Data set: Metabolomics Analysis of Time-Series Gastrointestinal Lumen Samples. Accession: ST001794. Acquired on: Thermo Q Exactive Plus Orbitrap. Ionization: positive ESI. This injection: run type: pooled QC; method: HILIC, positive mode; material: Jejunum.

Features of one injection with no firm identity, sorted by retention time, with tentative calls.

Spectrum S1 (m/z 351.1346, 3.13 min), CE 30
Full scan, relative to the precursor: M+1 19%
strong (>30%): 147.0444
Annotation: Likely formula C20H18N2O4 ([M+H]+, ion C20H19N2O4+). Estimated probability 1.00.
Fragment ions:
- 147.0444 = C9H7O2+
Chance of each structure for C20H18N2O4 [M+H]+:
- O=C(C=Cc1ccc(O)cc1)NC(Cc1c[nH]c2ccccc12)C(=O)O: 38%
- none of these: 62%

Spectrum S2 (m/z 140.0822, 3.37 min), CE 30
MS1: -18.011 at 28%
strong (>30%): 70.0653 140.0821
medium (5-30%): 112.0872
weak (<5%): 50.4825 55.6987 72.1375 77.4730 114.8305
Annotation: Likely formula C6H9N3O ([M+H]+, ion C6H10N3O+). Estimated probability 0.97.
Fragment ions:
- 70.0653 = C4H8N+
- 112.0872 = C5H10N3+
- 140.0821 = C6H10N3O+ (precursor)

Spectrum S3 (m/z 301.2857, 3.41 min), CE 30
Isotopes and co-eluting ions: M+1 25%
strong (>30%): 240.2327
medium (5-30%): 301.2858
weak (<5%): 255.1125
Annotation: Likely lauramidopropyl dimethylamine oxide, CCCCCCCCCCCC(=O)NCCC[N+](C)(C)[O-] or a close isomer (C17H36N2O2, [M+H]+). Class: Fatty Acyls. Estimated probability 0.74.
Fragment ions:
- 240.2327 = C15H30NO+
- 301.2858 = C17H37N2O2+ (precursor)
Chance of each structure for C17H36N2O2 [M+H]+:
- lauramidopropyl dimethylamine oxide, CCCCCCCCCCCC(=O)NCCC[N+](C)(C)[O-]: 74%
- none of these: 26%

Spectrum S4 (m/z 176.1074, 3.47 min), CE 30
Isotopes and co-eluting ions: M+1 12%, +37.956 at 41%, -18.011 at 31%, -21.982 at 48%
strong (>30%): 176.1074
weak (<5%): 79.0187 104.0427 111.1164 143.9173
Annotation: Ion formula probably C11H14NO+.

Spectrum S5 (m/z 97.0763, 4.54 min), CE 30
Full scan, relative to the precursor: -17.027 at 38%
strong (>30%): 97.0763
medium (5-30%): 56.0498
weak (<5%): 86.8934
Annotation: Composition C5H9N2+; not identified further. This scan alone may not settle the call. Estimated probability 0.98.
Fragment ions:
- 56.0498 = C3H6N+
- 97.0763 = C5H9N2+ (precursor)

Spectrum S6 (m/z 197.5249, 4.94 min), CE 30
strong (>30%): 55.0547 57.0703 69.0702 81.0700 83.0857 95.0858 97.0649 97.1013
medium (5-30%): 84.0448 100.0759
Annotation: Not annotated. The spectrum may be mixed.

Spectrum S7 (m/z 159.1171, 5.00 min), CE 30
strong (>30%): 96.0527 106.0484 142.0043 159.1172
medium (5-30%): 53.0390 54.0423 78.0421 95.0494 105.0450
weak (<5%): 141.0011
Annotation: Composition C12H15+; not identified further. Possibly formed in the source. Much of the strong signal is not assigned to this ion. The spectrum may be mixed.

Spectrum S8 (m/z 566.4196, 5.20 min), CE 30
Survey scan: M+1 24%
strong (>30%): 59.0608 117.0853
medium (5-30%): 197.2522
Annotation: Ion formula probably C31H56N3O6+. This ion alone may not settle the call. Estimated probability 0.59.
Fragment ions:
- 59.0608 = C2H7N2+

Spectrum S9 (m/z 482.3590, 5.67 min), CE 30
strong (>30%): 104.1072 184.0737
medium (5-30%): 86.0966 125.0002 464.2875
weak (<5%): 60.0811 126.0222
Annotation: Fragments with one fitting formula: 104.1072 C5H14NO+, 86.0966 C5H12N+. Commonly read as 104.1072 (choline), though other structures fit. The spectrum may be mixed.

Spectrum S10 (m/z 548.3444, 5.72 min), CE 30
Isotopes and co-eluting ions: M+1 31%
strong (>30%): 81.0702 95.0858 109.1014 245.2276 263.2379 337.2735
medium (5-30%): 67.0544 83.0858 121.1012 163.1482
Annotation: Likely formula C27H46O10 ([M+NH4]+, ion C27H50NO10+). Class: Fatty Acyls. Estimated probability 0.90.
Fragment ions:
- 67.0544 = C5H7+
- 81.0702 = C6H9+
- 83.0858 = C6H11+
- 95.0858 = C7H11+
- 109.1014 = C8H13+
- 121.1012 = C9H13+
- 163.1482 = C12H19+
- 245.2276 = C18H29+
- 263.2379 = C18H31O+

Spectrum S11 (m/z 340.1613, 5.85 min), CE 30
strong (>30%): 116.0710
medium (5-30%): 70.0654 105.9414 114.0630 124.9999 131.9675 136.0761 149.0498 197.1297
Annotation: Fragments with one fitting formula: 136.0761 C8H10NO+, 116.0710 C5H10NO2+, 70.0654 C4H8N+. Tentative formulas, best first: C13H26NO9+ 0.29.

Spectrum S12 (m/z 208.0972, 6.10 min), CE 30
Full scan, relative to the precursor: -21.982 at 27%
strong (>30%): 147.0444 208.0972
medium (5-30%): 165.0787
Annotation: Likely formula C11H13NO3 ([M+H]+, ion C11H14NO3+). Class: Cinnamic acids and derivatives. Estimated probability 0.82.
Fragment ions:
- 147.0444 = C9H7O2+
- 165.0787 = C9H11NO2+•
- 208.0972 = C11H14NO3+ (precursor)
Chance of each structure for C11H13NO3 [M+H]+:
- NCCOC(=O)C=Cc1ccc(O)cc1: 46%
- N-(2-hydroxyethyl)-3-(4-hydroxyphenyl)prop-2-enamide, O=C(C=Cc1ccc(O)cc1)NCCO: 14%
- none of these: 40%

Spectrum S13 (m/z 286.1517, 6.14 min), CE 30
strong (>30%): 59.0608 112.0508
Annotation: Likely formula C11H19N5O4 ([M+H]+, ion C11H20N5O4+). Estimated probability 0.71.
Fragment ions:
- 59.0608 = C2H7N2+
- 112.0508 = C4H6N3O+

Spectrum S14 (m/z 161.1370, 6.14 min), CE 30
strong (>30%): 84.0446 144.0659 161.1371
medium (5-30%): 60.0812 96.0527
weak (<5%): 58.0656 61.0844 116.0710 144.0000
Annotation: Composition C8H18NO2+; not identified further. What was isolated is the M+1 isotope of that ion.

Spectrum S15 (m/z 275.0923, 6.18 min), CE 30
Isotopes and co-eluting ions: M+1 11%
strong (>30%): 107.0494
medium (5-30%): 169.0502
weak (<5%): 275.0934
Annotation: [M+H]+ of C15H14O5; best candidate, uncertain: phloretin, O=C(CCc1ccc(O)cc1)c1c(O)cc(O)cc1O. Estimated probability 0.52.
Fragment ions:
- 107.0494 = C7H7O+
- 169.0502 = C8H9O4+
- 275.0934 = C15H15O5+ (precursor)
Chance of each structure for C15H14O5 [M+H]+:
- phloretin, O=C(CCc1ccc(O)cc1)c1c(O)cc(O)cc1O: 52%
- none of these: 48%

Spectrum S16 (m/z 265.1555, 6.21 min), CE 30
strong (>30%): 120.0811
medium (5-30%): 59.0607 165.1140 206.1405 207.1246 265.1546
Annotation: Likely Phenylalanylvaline, CC(C)C(NC(=O)C(N)Cc1ccccc1)C(=O)O or a close isomer (C14H20N2O3, [M+H]+). Estimated probability 0.77. The spectrum may be mixed.
Fragment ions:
- 59.0607 = C2H7N2+
- 120.0811 = C8H10N+
- 265.1546 = C14H21N2O3+ (precursor)
Chance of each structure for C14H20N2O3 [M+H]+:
- Phenylalanylvaline, CC(C)C(NC(=O)C(N)Cc1ccccc1)C(=O)O: 77%
- none of these: 23%

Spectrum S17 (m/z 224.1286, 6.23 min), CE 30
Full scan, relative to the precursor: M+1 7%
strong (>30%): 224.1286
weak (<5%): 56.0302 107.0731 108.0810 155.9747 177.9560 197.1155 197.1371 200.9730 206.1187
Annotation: Ion formula probably C12H18NO3+.

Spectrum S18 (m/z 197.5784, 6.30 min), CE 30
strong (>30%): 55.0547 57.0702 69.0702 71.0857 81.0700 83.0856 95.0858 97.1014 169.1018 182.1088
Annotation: Unassigned.

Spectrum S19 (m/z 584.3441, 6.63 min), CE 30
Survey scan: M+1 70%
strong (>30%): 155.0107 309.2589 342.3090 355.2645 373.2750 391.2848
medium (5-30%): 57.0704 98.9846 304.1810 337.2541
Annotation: Likely formula C30H46O10 ([M+NH4]+, ion C30H50NO10+). Class: Steroids and steroid derivatives. Estimated probability 0.89.
Fragment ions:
- 57.0704 = C4H9+
- 309.2589 = C23H33+
- 355.2645 = C24H35O2+
- 373.2750 = C24H37O3+
- 391.2848 = C24H39O4+

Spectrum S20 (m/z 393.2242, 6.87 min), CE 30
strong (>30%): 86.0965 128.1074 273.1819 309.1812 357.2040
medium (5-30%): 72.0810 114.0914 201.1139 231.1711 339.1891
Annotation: Likely formula C17H32N2O8 ([M+H]+, ion C17H33N2O8+). Estimated probability 0.86.
Fragment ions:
- 72.0810 = C4H10N+
- 86.0965 = C5H12N+
- 114.0914 = C6H12NO+
- 128.1074 = C7H14NO+
- 231.1711 = C11H23N2O3+
- 273.1819 = C13H25N2O4+
- 309.1812 = C16H25N2O4+

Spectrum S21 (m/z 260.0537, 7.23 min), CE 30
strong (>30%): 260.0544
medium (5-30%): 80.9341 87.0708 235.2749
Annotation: Ion formula probably C8H15KNO6+. This ion alone may not settle the call.

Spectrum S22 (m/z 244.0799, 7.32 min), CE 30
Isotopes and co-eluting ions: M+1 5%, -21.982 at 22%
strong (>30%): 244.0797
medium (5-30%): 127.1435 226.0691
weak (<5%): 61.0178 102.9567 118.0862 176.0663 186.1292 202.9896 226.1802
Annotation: Likely formula C8H15NO6 ([M+Na]+, ion C8H15NNaO6+).

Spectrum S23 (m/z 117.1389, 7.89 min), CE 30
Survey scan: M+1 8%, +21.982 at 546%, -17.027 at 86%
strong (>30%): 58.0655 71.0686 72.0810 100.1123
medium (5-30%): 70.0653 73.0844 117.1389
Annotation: Likely formula C6H16N2 ([M+H]+, ion C6H17N2+). Estimated probability 0.98.
Fragment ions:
- 58.0655 = C3H8N+
- 72.0810 = C4H10N+
- 100.1123 = C6H14N+
- 117.1389 = C6H17N2+ (precursor)
Chance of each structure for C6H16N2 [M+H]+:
- N',N',2-trimethylpropane-1,3-diamine, CC(CN)CN(C)C: 11%
- N',N'-dimethylbutane-1,4-diamine, CN(C)CCCCN: 9%
- none of these: 80%

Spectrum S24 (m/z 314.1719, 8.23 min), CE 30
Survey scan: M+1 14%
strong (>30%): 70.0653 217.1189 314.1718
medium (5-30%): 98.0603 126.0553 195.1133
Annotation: Tentatively Pro-Pro-Thr, CC(O)C(NC(=O)C1CCCN1C(=O)C1CCCN1)C(=O)O or a related isomer (C14H23N3O5, [M+H]+). Class: Polypeptides. Estimated probability 0.68.
Fragment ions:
- 70.0653 = C4H8N+
- 98.0603 = C5H8NO+
- 126.0553 = C6H8NO2+
- 195.1133 = C10H15N2O2+
- 217.1189 = C9H17N2O4+
- 314.1718 = C14H24N3O5+ (precursor)
Chance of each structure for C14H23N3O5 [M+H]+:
- Pro-Pro-Thr, CC(O)C(NC(=O)C1CCCN1C(=O)C1CCCN1)C(=O)O: 68%
- none of these: 32%

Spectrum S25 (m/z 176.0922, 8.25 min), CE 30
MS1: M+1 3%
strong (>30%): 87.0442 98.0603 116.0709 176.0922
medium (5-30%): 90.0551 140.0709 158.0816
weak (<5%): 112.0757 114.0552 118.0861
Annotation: [M+H]+ of C7H13NO4, probably Spermidic acid, O=C(O)CCCNCCC(=O)O. Class: Carboxylic acids and derivatives. Estimated probability 0.71.
Fragment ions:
- 87.0442 = C4H7O2+
- 90.0551 = C3H8NO2+
- 98.0603 = C5H8NO+
- 112.0757 = C6H10NO+
- 114.0552 = C5H8NO2+
- 116.0709 = C5H10NO2+
- 118.0861 = C5H12NO2+
- 140.0709 = C7H10NO2+
- 158.0816 = C7H12NO3+
- 176.0922 = C7H14NO4+ (precursor)
Chance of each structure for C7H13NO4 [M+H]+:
- Spermidic acid, O=C(O)CCCNCCC(=O)O: 71%
- none of these: 29%

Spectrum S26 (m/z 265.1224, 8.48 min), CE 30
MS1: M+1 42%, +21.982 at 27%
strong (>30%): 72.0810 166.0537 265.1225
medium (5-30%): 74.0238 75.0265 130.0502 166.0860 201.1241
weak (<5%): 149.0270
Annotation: Fragments with one fitting formula: 130.0502 C5H8NO3+, 74.0238 C2H4NO2+, 72.0810 C4H10N+.

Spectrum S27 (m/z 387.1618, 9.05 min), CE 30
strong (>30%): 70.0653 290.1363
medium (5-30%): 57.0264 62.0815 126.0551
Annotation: Fragments with one fitting formula: 126.0551 C6H8NO2+, 70.0653 C4H8N+. Commonly read as 70.0653 (proline immonium), though other structures fit.

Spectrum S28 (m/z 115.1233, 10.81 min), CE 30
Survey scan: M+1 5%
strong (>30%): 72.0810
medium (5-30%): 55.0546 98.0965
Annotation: Likely formula C6H14N2 ([M+H]+, ion C6H15N2+). Estimated probability 0.74.
Fragment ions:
- 55.0546 = C4H7+
- 72.0810 = C4H10N+
- 98.0965 = C6H12N+

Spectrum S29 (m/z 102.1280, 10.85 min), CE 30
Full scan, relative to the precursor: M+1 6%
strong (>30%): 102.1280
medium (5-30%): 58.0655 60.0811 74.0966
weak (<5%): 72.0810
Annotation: [M+H]+ of C6H15N; best candidate, uncertain: Triethylamine, CCN(CC)CC. Class: Organonitrogen compounds. Estimated probability 0.59.
Fragment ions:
- 58.0655 = C3H8N+
- 60.0811 = C3H10N+
- 72.0810 = C4H10N+
- 74.0966 = C4H12N+
- 102.1280 = C6H16N+ (precursor)
Chance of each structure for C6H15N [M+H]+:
- Triethylamine, CCN(CC)CC: 59%
- none of these: 41%

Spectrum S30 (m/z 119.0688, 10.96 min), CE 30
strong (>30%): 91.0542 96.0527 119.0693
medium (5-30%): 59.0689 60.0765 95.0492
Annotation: No confident match or formula.

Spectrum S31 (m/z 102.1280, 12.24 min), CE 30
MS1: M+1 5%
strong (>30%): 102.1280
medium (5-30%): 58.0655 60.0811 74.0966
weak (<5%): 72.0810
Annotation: [M+H]+ of C6H15N; best candidate, uncertain: Triethylamine, CCN(CC)CC. Class: Organonitrogen compounds. Estimated probability 0.59.
Fragment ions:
- 58.0655 = C3H8N+
- 60.0811 = C3H10N+
- 72.0810 = C4H10N+
- 74.0966 = C4H12N+
- 102.1280 = C6H16N+ (precursor)
Chance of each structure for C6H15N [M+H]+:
- Triethylamine, CCN(CC)CC: 59%
- none of these: 41%

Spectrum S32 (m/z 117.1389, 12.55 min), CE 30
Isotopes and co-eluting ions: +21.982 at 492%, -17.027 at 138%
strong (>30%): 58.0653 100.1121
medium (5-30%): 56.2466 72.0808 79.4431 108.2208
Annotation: Likely formula C6H16N2 ([M+H]+, ion C6H17N2+). Class: Organonitrogen compounds. Estimated probability 0.98.
Fragment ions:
- 58.0653 = C3H8N+
- 72.0808 = C4H10N+
- 100.1121 = C6H14N+
